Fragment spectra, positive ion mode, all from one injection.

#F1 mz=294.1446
70.0658:48[C4H8N+] 84.0450:73[C4H6NO+] 86.0969:51[C5H12N+] 101.0713:349[C4H9N2O+] 107.0494:55[C7H7O+] 120.0809:999[C8H10N+] 129.0659:135[C5H9N2O2+] 147.0437:55[C9H7O2+] 150.0770:46[C5H12NO4+] 166.0863:529[C9H12NO2+]
ID: Likely Ala-Gly-Phe, CC(N)C(=O)NCC(=O)NC(Cc1ccccc1)C(=O)O or a close isomer (C14H19N3O4, [M+H]+). Class: Polypeptides. Confidence 0.73. Collision energy 27.5.
Ranked candidates for C14H19N3O4 [M+H]+: 0.73 Ala-Gly-Phe, CC(N)C(=O)NCC(=O)NC(Cc1ccccc1)C(=O)O; 0.27 none of these

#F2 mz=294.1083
57.0707:348[C4H9+] 69.0707:999[C5H9+] 115.0758:204[C6H11O2+] 141.0103:197 146.0602:384[C9H8NO+] 185.0708:215[C11H9N2O+] 197.0729:767 203.0816:223[C11H11N2O2+ (C2H5NO3 lost)] 248.1035:283[C12H14N3O3+ (CH2O2 lost)] 294.1067:475[precursor]
ID: Tentative composition C13H16N3O5+. Confidence 0.63. Collision energy 27.5.

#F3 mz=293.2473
67.0550:860[C5H7+] 69.0706:177[C5H9+] 79.0549:148[C6H7+] 81.0705:999[C6H9+] 93.0703:133[C7H9+] 95.0860:698[C7H11+] 107.0858:132[C8H11+] 109.1015:375[C8H13+] 123.1170:223[C9H15+] 293.2470:146[precursor]
ID: Tentatively the lipid FA 18:3 methyl ester (C19H32O2, [M+H]+). Confidence 0.58. Collision energy 27.5.

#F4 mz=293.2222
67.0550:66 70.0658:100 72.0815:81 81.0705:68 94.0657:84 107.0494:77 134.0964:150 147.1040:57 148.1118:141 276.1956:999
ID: The ion is C17H29N2O2+. Collision energy 27.5.

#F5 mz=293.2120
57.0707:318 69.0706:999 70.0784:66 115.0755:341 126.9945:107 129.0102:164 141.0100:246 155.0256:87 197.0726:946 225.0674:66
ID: Fragments with one fitting formula: 115.0755 C6H11O2+, 69.0706 C5H9+. Collision energy 27.5.

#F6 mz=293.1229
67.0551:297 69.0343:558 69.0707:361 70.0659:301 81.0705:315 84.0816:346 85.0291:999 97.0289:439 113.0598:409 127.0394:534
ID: Losses from the precursor: C6H12O6 to 113.0598. Fragments with one fitting formula: 127.0394 C6H7O3+, 113.0598 C6H9O2+, 97.0289 C5H5O2+, 85.0291 C4H5O2+, 81.0705 C6H9+. Collision energy 27.5.

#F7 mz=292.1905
92.0500:42[C6H6N+] 118.0653:163[C8H8N+] 119.0732:20[C8H9N+•] 120.0810:15[C8H10N+] 132.0807:16[C9H10N+] 162.0913:146[C10H12NO+] 163.0991:36[C10H13NO+•] 202.1590:29[C14H20N+ (C3H6O3 lost)] 230.1538:185[C15H20NO+ (C2H6O2 lost)] 292.1903:999[precursor]
ID: Likely formula C17H25NO3 ([M+H]+, ion C17H26NO3+). Confidence 0.75. Collision energy 27.5.

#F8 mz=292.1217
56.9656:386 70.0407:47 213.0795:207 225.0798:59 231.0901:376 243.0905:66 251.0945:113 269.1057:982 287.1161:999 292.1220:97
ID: Reads as metal adduct ion. Confidence 0.78. Collision energy 27.5.

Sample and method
Source given for the study: Cucurbita moschata
Acquired on: Q Exactive
Project: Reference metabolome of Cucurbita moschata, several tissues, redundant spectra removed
